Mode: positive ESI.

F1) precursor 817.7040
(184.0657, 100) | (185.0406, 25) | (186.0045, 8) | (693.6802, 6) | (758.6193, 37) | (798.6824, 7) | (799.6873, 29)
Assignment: Ion formula probably C47H96N2O6P+. What was isolated is the M+2 isotope of that ion. tR 1453 s.

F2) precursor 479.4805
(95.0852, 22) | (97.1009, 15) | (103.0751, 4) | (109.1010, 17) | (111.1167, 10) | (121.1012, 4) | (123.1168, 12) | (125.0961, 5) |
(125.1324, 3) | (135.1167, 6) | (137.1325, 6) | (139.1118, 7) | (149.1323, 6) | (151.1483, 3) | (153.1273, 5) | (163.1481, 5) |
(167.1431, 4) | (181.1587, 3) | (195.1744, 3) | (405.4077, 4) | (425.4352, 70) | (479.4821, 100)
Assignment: Ion formula probably C32H63O2+. tR 1454 s.

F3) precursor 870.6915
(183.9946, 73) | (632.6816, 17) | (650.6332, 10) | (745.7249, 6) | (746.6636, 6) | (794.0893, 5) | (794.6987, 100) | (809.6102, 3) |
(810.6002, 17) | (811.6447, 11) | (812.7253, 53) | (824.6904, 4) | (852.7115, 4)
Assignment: Ion formula probably C50H97NO8P+. This scan alone may not settle the call. tR 1456 s.

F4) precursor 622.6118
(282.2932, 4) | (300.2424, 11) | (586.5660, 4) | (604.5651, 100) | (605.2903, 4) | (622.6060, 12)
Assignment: Composition C40H80NO3+; not identified further. This scan alone may not settle the call. Much of the strong signal is not assigned to this ion. tR 1461 s.

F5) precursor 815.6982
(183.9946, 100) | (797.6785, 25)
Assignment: Composition C47H96N2O6P+; not identified further. tR 1461 s.

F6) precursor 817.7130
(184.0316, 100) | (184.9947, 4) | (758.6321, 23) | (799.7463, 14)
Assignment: Ion formula probably C47H98N2O6P+. This scan alone may not settle the call. tR 1464 s.

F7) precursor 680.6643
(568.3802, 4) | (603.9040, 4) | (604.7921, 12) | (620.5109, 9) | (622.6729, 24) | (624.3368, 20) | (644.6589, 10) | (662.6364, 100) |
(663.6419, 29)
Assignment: Likely inorganic or metal-containing ion. tR 1465 s.

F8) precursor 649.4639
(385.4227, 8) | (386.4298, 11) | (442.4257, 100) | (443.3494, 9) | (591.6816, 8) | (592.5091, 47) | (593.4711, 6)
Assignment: Composition C42H64O3P+; not identified further. What was isolated is the M+2 isotope of that ion. tR 1471 s.

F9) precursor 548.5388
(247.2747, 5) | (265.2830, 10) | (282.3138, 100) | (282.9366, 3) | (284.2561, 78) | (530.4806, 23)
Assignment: Ion formula probably C36H70NO2+. This scan alone may not settle the call. tR 1472 s.

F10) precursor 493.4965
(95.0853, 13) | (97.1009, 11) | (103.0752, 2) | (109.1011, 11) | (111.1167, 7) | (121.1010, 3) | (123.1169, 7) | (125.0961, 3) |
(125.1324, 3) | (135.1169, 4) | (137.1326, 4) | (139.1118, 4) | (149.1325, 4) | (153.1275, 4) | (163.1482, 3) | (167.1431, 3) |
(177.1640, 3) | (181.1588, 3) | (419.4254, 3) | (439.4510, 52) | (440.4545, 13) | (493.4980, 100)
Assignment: Ion formula probably C33H65O2+. This scan alone may not settle the call. tR 1473 s.

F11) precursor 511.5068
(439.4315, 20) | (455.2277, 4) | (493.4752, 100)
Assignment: Ion formula probably C33H67O3+. This scan alone may not settle the call. Much of the strong signal is not assigned to this ion. tR 1474 s.

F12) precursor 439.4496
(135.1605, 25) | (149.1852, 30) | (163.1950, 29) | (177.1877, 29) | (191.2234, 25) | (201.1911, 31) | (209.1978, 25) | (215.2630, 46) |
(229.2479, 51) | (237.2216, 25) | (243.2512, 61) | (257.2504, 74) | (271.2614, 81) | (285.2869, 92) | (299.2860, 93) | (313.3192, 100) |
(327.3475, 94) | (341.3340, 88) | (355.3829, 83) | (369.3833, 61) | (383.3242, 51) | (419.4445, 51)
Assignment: Composition C29H59O2+; not identified further. This scan alone may not settle the call. Much of the strong signal is not assigned to this ion. tR 1476 s.

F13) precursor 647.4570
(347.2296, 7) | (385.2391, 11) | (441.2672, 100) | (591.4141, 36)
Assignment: Composition C42H64O3P+; not identified further. This scan alone may not settle the call. tR 1478 s.

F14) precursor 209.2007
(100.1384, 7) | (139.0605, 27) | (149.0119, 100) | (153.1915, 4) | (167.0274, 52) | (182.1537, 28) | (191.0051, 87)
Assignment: Composition C13H25N2+; not identified further. This scan alone may not settle the call. Much of the strong signal is not assigned to this ion. tR 1478 s.

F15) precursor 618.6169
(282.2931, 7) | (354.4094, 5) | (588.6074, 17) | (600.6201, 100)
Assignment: Likely inorganic or metal-containing ion. tR 1485 s.

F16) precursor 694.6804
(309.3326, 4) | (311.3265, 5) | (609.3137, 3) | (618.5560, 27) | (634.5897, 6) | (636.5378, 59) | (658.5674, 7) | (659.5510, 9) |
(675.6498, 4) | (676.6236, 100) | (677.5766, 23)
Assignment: Likely inorganic or metal-containing ion. tR 1487 s.

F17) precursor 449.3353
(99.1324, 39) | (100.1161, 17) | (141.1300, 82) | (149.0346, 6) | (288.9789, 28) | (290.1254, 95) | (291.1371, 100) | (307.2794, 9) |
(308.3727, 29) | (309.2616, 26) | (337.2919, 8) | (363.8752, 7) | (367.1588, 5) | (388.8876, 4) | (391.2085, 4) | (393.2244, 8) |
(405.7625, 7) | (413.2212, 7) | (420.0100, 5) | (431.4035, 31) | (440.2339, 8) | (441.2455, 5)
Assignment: Ion formula probably C26H45N2O4+. This scan alone may not settle the call. Much of the strong signal is not assigned to this ion. tR 1491 s.

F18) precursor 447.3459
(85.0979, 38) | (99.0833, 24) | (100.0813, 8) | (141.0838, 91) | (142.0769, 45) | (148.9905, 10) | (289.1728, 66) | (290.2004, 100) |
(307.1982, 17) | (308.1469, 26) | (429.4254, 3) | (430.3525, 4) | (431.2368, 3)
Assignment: Ion formula probably C28H47O4+. This scan alone may not settle the call. Much of the strong signal is not assigned to this ion. tR 1498 s.

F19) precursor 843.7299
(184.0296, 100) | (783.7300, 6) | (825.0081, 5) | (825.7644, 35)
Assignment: Composition C49H100N2O6P+; not identified further. This scan alone may not settle the call. tR 1500 s.

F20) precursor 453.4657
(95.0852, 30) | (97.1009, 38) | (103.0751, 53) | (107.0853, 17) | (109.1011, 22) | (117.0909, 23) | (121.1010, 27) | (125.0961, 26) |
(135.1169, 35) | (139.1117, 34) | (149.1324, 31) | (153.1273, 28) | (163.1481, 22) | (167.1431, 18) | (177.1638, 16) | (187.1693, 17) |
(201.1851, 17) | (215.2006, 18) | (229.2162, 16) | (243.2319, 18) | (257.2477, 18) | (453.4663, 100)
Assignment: Ion formula probably C30H61O2+. Class: Fatty Acyls. tR 1502 s.

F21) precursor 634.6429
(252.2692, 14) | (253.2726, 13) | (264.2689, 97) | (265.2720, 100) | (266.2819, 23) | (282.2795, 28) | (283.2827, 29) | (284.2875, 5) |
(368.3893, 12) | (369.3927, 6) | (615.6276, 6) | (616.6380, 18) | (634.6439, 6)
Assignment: Likely inorganic or metal-containing ion. This scan alone may not settle the call. tR 1508 s.

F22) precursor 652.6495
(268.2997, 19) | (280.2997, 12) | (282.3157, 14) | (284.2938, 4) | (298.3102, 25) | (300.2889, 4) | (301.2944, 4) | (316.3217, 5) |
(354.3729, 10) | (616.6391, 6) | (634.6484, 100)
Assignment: Ion formula probably C42H84NO3+. What was isolated is the M+2 isotope of that ion. tR 1512 s.

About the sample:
Sample origin: Homo sapiens
Study design: Plasma lipidomics of two patient cohorts sampled before and one hour after an intervention: exercise treadmill testing or a planned myocardial infarction. Each patient serves as their own control.
Material: plasma
Method: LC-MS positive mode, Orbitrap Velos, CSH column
Extract: modified Folch chloroform/methanol
Data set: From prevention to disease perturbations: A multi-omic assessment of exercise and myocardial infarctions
